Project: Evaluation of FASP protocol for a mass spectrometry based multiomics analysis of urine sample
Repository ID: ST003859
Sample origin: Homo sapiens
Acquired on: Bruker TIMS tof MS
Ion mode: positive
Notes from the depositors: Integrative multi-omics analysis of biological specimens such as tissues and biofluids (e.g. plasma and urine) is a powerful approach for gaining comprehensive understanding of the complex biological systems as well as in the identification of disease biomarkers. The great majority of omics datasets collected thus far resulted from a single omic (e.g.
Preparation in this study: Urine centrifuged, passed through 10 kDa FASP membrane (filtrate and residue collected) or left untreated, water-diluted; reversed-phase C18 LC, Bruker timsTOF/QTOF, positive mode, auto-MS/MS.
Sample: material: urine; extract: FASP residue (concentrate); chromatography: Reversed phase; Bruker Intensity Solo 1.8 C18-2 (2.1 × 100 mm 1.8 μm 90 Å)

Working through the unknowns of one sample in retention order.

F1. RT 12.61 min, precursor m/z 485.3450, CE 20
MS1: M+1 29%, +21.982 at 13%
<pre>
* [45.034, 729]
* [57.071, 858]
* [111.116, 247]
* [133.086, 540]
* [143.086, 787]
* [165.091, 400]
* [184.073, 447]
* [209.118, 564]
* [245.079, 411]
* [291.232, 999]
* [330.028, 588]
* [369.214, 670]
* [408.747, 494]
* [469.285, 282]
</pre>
By mass alone: 165.091 C10H13O2+, 133.086 C6H13O3+, 111.116 C8H15+, 45.034 C2H5O+. Commonly read as 133.086 (polyethylene glycol unit), though other structures fit. No formula scored well. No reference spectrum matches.

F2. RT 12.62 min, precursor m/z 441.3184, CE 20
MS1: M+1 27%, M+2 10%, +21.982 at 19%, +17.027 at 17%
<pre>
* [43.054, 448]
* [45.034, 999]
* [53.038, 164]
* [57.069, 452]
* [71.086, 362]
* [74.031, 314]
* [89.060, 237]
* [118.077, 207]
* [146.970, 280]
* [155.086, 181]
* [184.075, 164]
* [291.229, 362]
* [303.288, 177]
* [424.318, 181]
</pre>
By mass alone: 89.060 C4H9O2+, 71.086 C5H11+, 45.034 C2H5O+, 43.054 C3H7+. Commonly read as 89.060 (polyethylene glycol unit), though other structures fit. No formula scored well. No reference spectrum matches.

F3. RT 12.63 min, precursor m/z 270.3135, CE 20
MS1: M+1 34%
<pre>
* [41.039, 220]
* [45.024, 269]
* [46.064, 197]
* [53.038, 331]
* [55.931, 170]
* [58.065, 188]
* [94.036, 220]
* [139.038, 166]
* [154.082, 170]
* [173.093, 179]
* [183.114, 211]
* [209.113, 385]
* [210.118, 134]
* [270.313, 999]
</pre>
Composition C18H40N+; not identified further. A better scan would help confirm this. Some main peaks are unassigned, so the spectrum may be mixed.

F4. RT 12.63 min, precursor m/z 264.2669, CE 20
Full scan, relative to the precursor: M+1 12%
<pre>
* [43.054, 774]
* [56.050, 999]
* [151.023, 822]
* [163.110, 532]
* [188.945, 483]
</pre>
Best ion formula, uncertain: C18H34N+. Possibly formed in the source. Some main peaks are unassigned, so the spectrum may be mixed.

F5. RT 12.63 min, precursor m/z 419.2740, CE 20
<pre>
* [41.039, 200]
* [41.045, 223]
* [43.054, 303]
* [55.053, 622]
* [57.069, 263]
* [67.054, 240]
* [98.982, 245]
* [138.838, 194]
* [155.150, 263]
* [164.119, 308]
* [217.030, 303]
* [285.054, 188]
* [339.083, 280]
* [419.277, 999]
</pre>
By mass alone: 67.054 C5H7+, 43.054 C3H7+. No formula scored well. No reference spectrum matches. The spectrum may be mixed.

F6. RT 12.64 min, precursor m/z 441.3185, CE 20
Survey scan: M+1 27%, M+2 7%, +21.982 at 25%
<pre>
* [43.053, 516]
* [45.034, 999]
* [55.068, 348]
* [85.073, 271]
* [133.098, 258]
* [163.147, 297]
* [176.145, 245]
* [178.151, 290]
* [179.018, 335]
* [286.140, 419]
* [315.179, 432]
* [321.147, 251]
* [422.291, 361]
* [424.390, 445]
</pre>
By mass alone: 163.147 C12H19+. No formula scored well. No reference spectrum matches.

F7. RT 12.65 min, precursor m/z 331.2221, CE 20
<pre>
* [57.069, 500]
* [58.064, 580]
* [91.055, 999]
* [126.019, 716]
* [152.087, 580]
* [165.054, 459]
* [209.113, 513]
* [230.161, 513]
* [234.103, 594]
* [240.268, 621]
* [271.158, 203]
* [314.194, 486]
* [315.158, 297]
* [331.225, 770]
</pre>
By mass alone: 126.019 C5H4NO3+, 58.064 C3H8N+, 57.069 C4H9+. No formula scored well. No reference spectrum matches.

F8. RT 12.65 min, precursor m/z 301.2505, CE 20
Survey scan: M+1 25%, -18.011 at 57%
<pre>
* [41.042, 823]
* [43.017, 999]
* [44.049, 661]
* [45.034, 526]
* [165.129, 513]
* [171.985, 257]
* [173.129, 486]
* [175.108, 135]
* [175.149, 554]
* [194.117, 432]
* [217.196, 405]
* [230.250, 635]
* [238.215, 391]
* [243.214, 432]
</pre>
Best ion formula, uncertain: C21H33O+. A better scan would help confirm this. Some main peaks are unassigned, so the spectrum may be mixed.

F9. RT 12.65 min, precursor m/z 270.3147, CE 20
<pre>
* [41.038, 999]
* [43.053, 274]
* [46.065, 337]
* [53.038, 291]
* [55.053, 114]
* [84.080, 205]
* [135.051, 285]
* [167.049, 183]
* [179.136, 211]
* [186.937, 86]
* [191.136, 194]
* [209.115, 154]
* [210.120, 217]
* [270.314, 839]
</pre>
Composition C18H40N+; not identified further.

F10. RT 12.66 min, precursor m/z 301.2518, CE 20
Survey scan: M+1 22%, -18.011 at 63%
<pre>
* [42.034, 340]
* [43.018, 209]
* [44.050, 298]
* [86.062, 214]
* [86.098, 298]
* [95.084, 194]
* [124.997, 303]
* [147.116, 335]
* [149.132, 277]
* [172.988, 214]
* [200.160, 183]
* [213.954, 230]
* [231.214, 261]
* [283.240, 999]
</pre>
Mass differences fit H2O to 283.240. By mass alone: 149.132 C11H17+, 147.116 C11H15+, 44.050 C2H6N+, 43.018 C2H3O+, 42.034 C2H4N+. No formula scored well. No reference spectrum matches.

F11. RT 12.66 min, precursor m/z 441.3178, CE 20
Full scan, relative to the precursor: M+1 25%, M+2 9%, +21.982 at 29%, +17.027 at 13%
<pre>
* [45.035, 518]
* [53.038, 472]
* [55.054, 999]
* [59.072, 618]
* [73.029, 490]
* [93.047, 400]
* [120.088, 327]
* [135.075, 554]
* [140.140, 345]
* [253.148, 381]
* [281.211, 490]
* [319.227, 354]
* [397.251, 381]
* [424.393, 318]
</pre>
By mass alone: 55.054 C4H7+, 53.038 C4H5+. No formula scored well. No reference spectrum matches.

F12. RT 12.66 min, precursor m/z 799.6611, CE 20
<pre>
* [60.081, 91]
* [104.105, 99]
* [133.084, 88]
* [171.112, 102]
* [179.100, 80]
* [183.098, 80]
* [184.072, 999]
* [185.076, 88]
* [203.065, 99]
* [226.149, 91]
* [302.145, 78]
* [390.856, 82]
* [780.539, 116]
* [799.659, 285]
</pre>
By mass alone: 171.112 C8H15N2O2+, 60.081 C3H10N+. No formula scored well. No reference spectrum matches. The spectrum may be mixed.

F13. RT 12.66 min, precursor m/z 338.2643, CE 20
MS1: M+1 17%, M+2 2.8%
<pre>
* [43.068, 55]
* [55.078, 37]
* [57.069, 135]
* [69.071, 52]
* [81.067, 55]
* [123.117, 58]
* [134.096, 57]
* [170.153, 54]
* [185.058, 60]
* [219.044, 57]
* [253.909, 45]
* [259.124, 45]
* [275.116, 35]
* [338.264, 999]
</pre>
By mass alone: 134.096 C9H12N+, 123.117 C9H15+. No formula scored well. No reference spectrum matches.

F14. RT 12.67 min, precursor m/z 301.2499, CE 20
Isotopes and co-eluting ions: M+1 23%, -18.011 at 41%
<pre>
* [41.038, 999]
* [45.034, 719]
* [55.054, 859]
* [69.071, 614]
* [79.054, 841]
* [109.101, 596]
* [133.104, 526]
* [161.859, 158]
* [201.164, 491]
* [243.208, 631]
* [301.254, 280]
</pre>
Best ion formula, uncertain: C21H33O+. A better scan would help confirm this.
Structure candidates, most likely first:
  3alpha-hydroxy-5alpha-pregnan-20-one, CC(=O)C1CCC2C3CCC4CC(O)CCC4(C)C3CCC12C as [M+H-H2O]+ 24%
  5alpha-Pregn-2-en-20-one, CC(=O)C1CCC2C3CCC4CC=CCC4(C)C3CCC12C as [M+H]+ 6%
  CC1CC2(C)C(CCC3C4=C(CCC32)C(C)(C)CC4)CC1=O as [M+H]+ 3%
  something else 67%
Annotated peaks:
  301.254 = precursor
  109.101 = C8H13+ (loss of C13H20O)
  79.054 = C6H7+
  55.054 = C4H7+
  45.034 = C2H5O+
  41.038 = C3H5+

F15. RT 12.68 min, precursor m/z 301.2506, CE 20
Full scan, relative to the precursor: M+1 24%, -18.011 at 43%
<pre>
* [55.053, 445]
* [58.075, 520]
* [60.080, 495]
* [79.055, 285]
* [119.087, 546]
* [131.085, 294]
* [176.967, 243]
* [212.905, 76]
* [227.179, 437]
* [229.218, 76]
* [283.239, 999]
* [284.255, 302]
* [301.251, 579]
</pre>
Best ion formula, uncertain: C21H33O+. A better scan would help confirm this.

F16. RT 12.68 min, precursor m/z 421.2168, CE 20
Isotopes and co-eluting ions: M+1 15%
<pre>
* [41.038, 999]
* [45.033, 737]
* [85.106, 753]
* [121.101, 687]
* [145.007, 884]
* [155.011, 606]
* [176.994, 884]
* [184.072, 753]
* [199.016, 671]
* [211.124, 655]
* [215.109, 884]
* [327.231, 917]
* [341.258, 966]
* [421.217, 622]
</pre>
By mass alone: 121.101 C9H13+, 45.033 C2H5O+, 41.038 C3H5+. No formula scored well. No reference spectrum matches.

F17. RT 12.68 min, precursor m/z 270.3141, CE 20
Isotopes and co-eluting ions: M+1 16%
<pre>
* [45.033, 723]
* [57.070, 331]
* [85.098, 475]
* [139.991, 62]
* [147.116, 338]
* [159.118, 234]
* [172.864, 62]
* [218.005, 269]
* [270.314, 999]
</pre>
Best ion formula, uncertain: C18H40N+. Some main peaks are unassigned, so the spectrum may be mixed.

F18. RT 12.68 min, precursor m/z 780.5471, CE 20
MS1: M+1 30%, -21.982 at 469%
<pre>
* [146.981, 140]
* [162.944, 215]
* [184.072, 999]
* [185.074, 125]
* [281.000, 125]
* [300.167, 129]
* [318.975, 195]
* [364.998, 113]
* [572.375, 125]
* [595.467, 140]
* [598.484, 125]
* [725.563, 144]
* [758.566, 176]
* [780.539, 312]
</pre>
Best ion formula, uncertain: C42H80NNaO8P+.

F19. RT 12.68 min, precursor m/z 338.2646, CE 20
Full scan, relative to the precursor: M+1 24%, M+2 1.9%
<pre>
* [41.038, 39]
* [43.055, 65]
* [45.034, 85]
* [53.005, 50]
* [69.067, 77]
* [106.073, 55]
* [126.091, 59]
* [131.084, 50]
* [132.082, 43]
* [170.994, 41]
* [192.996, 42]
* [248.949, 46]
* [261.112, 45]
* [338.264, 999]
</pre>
By mass alone: 126.091 C7H12NO+, 45.034 C2H5O+, 41.038 C3H5+. No formula scored well. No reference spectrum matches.

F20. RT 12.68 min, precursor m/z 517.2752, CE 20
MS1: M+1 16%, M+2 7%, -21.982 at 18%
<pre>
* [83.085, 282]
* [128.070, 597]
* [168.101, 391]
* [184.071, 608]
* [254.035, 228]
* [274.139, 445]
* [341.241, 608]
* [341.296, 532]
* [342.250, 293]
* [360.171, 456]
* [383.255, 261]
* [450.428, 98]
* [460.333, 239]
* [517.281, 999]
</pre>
By mass alone: 168.101 C9H14NO2+, 128.070 C6H10NO2+, 83.085 C6H11+. Formula candidates: C23H42N4O7P+ (90% of fragment height). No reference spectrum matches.

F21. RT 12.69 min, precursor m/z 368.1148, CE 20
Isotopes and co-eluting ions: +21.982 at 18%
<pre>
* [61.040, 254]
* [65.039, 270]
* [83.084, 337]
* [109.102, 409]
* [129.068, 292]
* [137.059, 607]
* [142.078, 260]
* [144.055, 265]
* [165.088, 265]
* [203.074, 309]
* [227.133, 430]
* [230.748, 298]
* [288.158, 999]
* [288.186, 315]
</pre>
Mass differences fit SO3 to 288.158. By mass alone: 144.055 C8H6N3+, 65.039 C5H5+. No formula scored well. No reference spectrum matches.

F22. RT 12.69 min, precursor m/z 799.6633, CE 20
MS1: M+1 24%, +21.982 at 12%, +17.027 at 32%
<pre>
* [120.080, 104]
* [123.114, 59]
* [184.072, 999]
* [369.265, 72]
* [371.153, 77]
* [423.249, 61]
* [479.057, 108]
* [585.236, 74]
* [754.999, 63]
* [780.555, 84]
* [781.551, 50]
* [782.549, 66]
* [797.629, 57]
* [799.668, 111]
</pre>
Likely formula C46H91N2O6P ([M+H]+, ion C46H92N2O6P+).
Annotated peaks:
  799.668 = precursor
  184.072 = C5H15NO4P+
  120.080 = C8H10N+

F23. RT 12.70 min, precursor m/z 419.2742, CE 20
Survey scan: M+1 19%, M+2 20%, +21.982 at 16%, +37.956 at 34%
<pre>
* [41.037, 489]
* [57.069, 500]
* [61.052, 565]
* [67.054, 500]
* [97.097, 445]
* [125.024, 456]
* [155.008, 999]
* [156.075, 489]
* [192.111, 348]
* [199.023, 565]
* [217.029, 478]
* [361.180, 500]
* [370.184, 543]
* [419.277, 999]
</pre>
By mass alone: 67.054 C5H7+. No formula scored well. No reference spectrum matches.

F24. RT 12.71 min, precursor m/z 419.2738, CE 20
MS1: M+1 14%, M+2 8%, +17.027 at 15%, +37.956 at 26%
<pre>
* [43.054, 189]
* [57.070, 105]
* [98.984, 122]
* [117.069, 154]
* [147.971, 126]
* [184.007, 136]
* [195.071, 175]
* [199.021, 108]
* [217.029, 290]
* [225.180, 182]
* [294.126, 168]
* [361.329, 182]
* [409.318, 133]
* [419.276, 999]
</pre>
By mass alone: 57.070 C4H9+, 43.054 C3H7+. No formula scored well. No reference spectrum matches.

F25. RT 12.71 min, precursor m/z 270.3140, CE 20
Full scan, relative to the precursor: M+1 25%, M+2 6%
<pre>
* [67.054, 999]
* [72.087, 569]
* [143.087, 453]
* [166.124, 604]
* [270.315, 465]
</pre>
Best ion formula, uncertain: C18H40N+.

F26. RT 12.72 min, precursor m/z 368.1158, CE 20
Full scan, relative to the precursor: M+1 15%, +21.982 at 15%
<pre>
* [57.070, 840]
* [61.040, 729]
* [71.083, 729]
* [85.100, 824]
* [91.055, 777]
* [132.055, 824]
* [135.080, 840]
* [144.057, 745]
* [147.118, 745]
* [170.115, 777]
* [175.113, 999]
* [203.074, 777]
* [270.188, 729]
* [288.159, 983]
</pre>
Mass differences fit SO3 to 288.159. By mass alone: 135.080 C9H11O+, 132.055 C7H6N3+, 85.100 C6H13+, 57.070 C4H9+. No formula scored well. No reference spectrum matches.

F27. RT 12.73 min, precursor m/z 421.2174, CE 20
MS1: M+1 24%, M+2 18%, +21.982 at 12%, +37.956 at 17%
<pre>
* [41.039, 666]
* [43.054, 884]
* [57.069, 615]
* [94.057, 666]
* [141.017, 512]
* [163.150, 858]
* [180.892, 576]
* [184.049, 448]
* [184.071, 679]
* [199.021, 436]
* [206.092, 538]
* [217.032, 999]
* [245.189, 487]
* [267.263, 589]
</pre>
By mass alone: 43.054 C3H7+, 41.039 C3H5+. No formula scored well. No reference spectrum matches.

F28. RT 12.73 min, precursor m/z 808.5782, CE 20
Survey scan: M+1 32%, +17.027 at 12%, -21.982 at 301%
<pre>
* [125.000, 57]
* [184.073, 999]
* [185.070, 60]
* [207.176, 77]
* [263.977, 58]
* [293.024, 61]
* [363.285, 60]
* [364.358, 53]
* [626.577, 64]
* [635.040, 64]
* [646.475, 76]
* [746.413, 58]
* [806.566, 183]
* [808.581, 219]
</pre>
Best ion formula, uncertain: C44H84NNaO8P+.
Annotated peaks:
  808.581 = precursor
  646.475 = C33H70NNaO7P+ (loss of C11H14O)
  363.285 = C21H40NaO3+
  125.000 = C2H6O4P+

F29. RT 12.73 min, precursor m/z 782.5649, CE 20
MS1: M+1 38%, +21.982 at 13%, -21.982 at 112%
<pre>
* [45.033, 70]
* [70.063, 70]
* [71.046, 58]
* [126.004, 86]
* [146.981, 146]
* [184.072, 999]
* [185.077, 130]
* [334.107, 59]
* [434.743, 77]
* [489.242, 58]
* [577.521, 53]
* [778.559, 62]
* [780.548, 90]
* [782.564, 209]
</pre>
Best ion formula, uncertain: C44H81NO8P+. Likely class: Glycerophospholipids.
Annotated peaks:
  782.564 = precursor
  184.072 = C5H15NO4P+
  45.033 = C2H5O+
